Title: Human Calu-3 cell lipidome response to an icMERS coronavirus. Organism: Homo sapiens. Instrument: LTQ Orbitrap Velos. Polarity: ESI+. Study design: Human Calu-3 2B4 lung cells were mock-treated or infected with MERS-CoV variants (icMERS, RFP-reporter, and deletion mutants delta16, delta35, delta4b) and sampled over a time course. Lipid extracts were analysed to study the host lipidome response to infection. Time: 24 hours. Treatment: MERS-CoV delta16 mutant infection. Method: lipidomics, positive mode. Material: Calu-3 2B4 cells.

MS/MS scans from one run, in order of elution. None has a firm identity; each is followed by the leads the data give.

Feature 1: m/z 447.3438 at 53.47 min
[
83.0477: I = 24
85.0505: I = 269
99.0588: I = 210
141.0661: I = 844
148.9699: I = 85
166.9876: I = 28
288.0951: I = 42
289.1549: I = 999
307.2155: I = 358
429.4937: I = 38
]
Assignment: Tentative composition C28H47O4+. This scan alone may not settle the call. Some main peaks are unassigned, so the spectrum may be mixed.

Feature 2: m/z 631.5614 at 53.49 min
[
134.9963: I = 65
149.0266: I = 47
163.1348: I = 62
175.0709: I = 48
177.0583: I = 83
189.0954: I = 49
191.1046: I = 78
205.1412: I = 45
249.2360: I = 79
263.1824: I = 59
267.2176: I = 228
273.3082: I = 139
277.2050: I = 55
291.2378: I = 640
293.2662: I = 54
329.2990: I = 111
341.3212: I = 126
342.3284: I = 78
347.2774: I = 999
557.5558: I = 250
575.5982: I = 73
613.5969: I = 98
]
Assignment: Tentative composition C41H75O4+. This scan alone may not settle the call.

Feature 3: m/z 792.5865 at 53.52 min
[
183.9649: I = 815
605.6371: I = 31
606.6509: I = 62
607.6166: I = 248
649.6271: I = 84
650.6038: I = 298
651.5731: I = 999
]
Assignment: Tentative composition C46H83NO7P+. This scan alone may not settle the call.
